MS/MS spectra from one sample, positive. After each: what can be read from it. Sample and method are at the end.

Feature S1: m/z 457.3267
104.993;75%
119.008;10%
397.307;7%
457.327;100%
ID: Tentative formulas, best first: C26H50O2PS+ (score 0.19, explains 93%); C24H45N2O6+ (score 0.10, explains 68%). Elutes at 11.7 min.

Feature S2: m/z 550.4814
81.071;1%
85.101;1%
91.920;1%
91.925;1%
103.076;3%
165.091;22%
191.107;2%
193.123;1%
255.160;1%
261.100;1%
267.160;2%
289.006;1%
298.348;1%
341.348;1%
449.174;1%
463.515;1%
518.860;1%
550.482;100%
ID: Likely the lipid Cer 32:0;O3 (C32H65NO4, [M+Na]+). This ion alone may not settle the call. Elutes at 11.8 min.
Peak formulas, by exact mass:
- 103.076 C5H11O2+
- 165.091 C10H13O2+
- 193.123 C12H17O2+
- 298.348 C20H44N+
- 550.482 precursor

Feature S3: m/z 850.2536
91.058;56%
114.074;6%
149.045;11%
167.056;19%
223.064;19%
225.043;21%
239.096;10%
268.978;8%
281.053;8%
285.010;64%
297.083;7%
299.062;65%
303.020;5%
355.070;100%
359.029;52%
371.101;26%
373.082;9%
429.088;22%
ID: Reads as siloxane background ion. Elutes at 11.8 min.

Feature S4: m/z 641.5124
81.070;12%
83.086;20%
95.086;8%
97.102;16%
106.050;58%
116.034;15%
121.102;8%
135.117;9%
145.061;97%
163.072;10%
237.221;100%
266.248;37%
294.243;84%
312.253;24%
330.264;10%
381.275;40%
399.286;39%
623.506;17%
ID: Ion C36H69N2O7+, likely [M+H]+ of C36H68N2O7; structure open. Elutes at 11.8 min.
Peak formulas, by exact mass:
- 81.070 C6H9+
- 83.086 C6H11+
- 95.086 C7H11+
- 97.102 C7H13+
- 106.050 C3H8NO3+
- 116.034 C4H6NO3+
- 121.102 C9H13+
- 135.117 C10H15+
- 145.061 C5H9N2O3+
- 163.072 C5H11N2O4+
- 237.221 C16H29O+
- 266.248 C17H32NO+
- 294.243 C18H32NO2+
- 330.264 C18H36NO4+
- 381.275 C21H37N2O4+
- 399.286 C21H39N2O5+
Structure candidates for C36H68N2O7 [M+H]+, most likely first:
- CC(C)CCCCCCCCCCCC(=O)OC(CCCCCCCCCCC(C)C)CC(=O)NCC(=O)NC(CO)C(=O)O 10%
- Topostin D (D640), CCCCCCCCCCCCCC(CC(=O)NCC(=O)NC(CO)C(=O)O)OC(=O)CCCCCCCCCCCC(C)C 8%
- something else 82%

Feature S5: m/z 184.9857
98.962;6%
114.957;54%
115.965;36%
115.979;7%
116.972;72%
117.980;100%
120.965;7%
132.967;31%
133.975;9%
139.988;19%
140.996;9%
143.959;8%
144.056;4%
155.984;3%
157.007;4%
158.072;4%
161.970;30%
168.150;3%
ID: Reads as inorganic or metal-containing ion. Elutes at 11.8 min.

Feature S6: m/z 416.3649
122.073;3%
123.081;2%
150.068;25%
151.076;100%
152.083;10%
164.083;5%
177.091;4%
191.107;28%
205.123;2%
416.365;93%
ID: Tentative formulas, best first: C24H51NO2P+ (score 0.22, explains 93%). Elutes at 11.9 min.

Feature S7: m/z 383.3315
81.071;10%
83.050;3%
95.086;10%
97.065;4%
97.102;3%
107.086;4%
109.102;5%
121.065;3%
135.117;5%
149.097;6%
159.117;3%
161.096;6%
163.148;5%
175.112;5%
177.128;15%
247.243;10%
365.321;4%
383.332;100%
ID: Likely CC(C)CCCC(C)C1CCC2C3=CC=C4CC(=O)CCC4(C)C3CCC21C (C27H42O, [M+H]+). Elutes at 11.9 min.
Peak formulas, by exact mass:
- 81.071 C6H9+
- 83.050 C5H7O+
- 95.086 C7H11+
- 97.065 C6H9O+
- 97.102 C7H13+
- 107.086 C8H11+
- 109.102 C8H13+
- 121.065 C8H9O+
- 135.117 C10H15+
- 149.097 C10H13O+
- 159.117 C12H15+
- 161.096 C11H13O+
- 163.148 C12H19+
- 175.112 C12H15O+
- 177.128 C12H17O+
- 247.243 C18H31+
- 365.321 C27H41+ loss of H2O
- 383.332 precursor
Structure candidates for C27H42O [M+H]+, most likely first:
- CC(C)CCCC(C)C1CCC2C3=CC=C4CC(=O)CCC4(C)C3CCC21C 72%
- something else 28%

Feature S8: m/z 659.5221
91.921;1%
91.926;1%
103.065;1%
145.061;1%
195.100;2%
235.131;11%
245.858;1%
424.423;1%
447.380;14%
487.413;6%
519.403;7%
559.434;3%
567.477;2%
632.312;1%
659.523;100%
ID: Tentative composition C36H71N2O8+. This ion alone may not settle the call. Elutes at 11.9 min.
Peak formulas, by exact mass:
- 145.061 C5H9N2O3+
- 447.380 C24H51N2O5+
- 487.413 C27H55N2O5+
- 519.403 C27H55N2O7+
- 559.434 C30H59N2O7+
- 567.477 C33H63N2O5+ loss of C3H8O3
- 659.523 precursor

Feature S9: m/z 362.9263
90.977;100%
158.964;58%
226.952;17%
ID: Likely salt cluster ion: C5H5O10Na6+. Elutes at 11.9 min.

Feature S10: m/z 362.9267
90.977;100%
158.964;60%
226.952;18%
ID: Likely salt cluster ion: C5H5O10Na6+. Elutes at 12.0 min.

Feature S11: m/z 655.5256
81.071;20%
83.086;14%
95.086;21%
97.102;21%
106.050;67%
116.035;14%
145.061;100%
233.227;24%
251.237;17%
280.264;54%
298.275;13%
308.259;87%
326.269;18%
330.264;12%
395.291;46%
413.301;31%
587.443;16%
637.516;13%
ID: Ion C37H71N2O7+, likely [M+H]+ of C37H70N2O7; structure open. Elutes at 12.0 min.
Peak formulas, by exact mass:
- 81.071 C6H9+
- 83.086 C6H11+
- 95.086 C7H11+
- 97.102 C7H13+
- 106.050 C3H8NO3+
- 116.035 C4H6NO3+
- 145.061 C5H9N2O3+
- 233.227 C17H29+
- 251.237 C17H31O+
- 280.264 C18H34NO+
- 298.275 C18H36NO2+
- 308.259 C19H34NO2+
- 326.269 C19H36NO3+
- 330.264 C18H36NO4+
- 395.291 C22H39N2O4+
- 413.301 C22H41N2O5+
- 637.516 C37H69N2O6+ loss of H2O
Structure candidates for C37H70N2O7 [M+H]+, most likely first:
- CC(C)CCCCCCCCCCCC(=O)OC(CCCCCCCCCCCC(C)C)CC(=O)NCC(=O)NC(CO)C(=O)O 30%
- NAGlySer 15:0/17:0, CCCCCCCCCCCCCCC(=O)OC(CCCCCCCC)CCCCCCCC(=O)NCC(=O)NC(CO)C(=O)O 3%
- something else 67%

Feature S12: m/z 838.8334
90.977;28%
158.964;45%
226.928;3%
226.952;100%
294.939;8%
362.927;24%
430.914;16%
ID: Likely salt cluster ion: C9H8O17F12P2Na7+. This scan alone may not settle the call. Elutes at 12.1 min.

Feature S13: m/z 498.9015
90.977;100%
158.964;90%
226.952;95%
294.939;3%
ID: Likely salt cluster ion: C7H3O10F6Na6+. Elutes at 12.1 min.

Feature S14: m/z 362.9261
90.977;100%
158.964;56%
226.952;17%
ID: Likely salt cluster ion: C5H5O10Na6+. Elutes at 12.1 min.

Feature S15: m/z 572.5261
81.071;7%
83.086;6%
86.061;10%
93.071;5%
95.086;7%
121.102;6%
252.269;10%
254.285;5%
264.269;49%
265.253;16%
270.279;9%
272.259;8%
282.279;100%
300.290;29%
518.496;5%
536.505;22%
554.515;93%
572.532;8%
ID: A weak lead: Cer 34:0;O4, C34H69NO5, [M+H]+. Elutes at 12.1 min.
Peak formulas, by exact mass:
- 81.071 C6H9+
- 83.086 C6H11+
- 86.061 C4H8NO+
- 93.071 C7H9+
- 95.086 C7H11+
- 121.102 C9H13+
- 252.269 C17H34N+
- 254.285 C17H36N+
- 264.269 C18H34N+
- 265.253 C18H33O+
- 270.279 C17H36NO+
- 272.259 C16H34NO2+
- 282.279 C18H36NO+
- 300.290 C18H38NO2+
- 518.496 C34H64NO2+ loss of 3 H2O
- 536.505 C34H66NO3+ loss of 2 H2O
- 554.515 C34H68NO4+ loss of H2O
- 572.532 precursor

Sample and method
Source: Mus musculus
MS platform: Q Exactive
This injection: extract: methanol-water (4:1); method: C18 reverse phase, positive ESI, Q Exactive; material: feces; health: healthy
Project: Mouse dietary study - iron supplementation and depletion
